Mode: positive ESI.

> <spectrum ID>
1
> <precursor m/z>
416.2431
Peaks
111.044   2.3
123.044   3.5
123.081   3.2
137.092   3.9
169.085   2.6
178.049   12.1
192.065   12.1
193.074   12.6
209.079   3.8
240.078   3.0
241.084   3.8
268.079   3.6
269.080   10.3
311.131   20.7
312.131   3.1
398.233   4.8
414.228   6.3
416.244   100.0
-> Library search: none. Formula: undetermined. Mass differences fit H2O to 398.233. Low-mass fragments fit 123.081 C8H11O+. Elutes at 3.5 min.

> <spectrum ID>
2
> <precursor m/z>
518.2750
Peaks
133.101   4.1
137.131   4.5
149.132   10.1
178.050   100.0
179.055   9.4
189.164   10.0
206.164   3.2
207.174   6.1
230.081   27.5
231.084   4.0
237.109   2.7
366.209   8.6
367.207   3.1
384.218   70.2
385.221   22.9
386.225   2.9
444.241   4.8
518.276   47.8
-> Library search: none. Candidate ion formulas, none certain: C28H40NO8+ (score 0.56, explains 90%). Under C28H40NO8+: assigned ions: 444.241 C25H34NO6+, 384.218 C23H30NO4+, 366.209 C16H32NO8+, 230.081 C13H12NO3+, 207.174 C14H23O+, 189.164 C14H21+, 178.050 C9H8NO3+, 149.132 C11H17+, 137.131 C10H17+, 133.101 C10H13+. Elutes at 3.6 min.

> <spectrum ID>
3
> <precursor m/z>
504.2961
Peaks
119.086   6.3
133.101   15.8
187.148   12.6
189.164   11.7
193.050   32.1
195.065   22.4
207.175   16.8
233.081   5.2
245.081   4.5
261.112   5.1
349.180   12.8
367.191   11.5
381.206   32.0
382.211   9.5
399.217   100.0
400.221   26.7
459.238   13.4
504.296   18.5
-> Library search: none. Formula: undetermined. Mass differences fit C2H7N to 459.238. Low-mass fragments fit 133.101 C10H13+, 119.086 C9H11+. Elutes at 3.6 min.

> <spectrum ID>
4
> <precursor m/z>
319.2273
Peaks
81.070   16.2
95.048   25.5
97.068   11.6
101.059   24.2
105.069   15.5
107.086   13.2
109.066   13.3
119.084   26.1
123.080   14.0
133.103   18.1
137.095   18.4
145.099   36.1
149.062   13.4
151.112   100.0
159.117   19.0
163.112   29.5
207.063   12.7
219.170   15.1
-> C20H31O3+; most likely C20H30O3 as [M+H]+. No structure assigned. Elutes at 3.6 min.
Annotated peaks: m/z 81.070 C6H9+; m/z 95.048 C6H7O+; m/z 101.059 C5H9O2+; m/z 105.069 C8H9+; m/z 107.086 C8H11+; m/z 109.066 C7H9O+; m/z 119.084 C9H11+; m/z 123.080 C8H11O+; m/z 137.095 C9H13O+; m/z 151.112 C10H15O+; m/z 159.117 C12H15+; m/z 163.112 C11H15O+

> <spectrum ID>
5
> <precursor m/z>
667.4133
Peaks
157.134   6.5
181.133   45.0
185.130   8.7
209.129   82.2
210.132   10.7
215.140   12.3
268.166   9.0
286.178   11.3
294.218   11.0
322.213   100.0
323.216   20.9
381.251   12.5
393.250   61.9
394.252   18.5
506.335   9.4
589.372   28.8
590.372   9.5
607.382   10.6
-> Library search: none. Formula: undetermined. Low-mass fragments fit 157.134 C8H17N2O+. Elutes at 3.6 min.

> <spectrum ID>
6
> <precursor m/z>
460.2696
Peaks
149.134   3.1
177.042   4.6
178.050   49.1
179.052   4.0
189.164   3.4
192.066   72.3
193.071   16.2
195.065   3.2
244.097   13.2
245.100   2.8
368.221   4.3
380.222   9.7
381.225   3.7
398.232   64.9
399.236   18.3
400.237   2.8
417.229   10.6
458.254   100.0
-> Best ion formula, uncertain: C26H38NO6+. Elutes at 3.7 min.
Annotated peaks: m/z 178.050 C9H8NO3+; m/z 192.066 C10H10NO3+; m/z 244.097 C14H14NO3+; m/z 368.221 C23H30NO3+ (C3H8O3 lost); m/z 380.222 C24H30NO3+ (C2H8O3 lost); m/z 398.232 C24H32NO4+ (C2H6O2 lost); m/z 417.229 C24H33O6+ (C2H5N lost)

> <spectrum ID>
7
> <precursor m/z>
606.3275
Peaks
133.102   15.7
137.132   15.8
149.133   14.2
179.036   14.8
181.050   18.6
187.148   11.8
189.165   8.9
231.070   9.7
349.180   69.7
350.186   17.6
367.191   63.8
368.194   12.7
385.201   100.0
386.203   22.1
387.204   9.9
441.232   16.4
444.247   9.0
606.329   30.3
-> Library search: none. Formula: undetermined. Low-mass fragments fit 149.133 C11H17+, 137.132 C10H17+, 133.102 C10H13+. Elutes at 3.7 min.

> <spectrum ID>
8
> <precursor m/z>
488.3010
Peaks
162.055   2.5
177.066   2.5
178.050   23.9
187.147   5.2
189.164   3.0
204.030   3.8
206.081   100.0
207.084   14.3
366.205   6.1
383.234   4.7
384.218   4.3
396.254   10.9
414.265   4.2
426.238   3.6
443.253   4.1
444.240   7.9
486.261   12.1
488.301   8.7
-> Best ion formula, uncertain: C28H42NO6+. Elutes at 3.7 min.
Annotated peaks: m/z 178.050 C9H8NO3+; m/z 187.147 C14H19+; m/z 206.081 C11H12NO3+; m/z 384.218 C23H30NO4+; m/z 396.254 C25H34NO3+ (C3H8O3 lost); m/z 414.265 C25H36NO4+ (C3H6O2 lost); m/z 444.240 C25H34NO6+ (C3H8 lost); m/z 488.301 C28H42NO6+ (precursor)

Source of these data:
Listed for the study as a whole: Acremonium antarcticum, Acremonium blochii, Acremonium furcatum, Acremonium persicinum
Instrument: impact HD
Preparation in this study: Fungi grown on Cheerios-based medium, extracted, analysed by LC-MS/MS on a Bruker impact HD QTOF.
Method: LC-MS/MS, Bruker impact HD
Medium: Cheerios-based medium
Data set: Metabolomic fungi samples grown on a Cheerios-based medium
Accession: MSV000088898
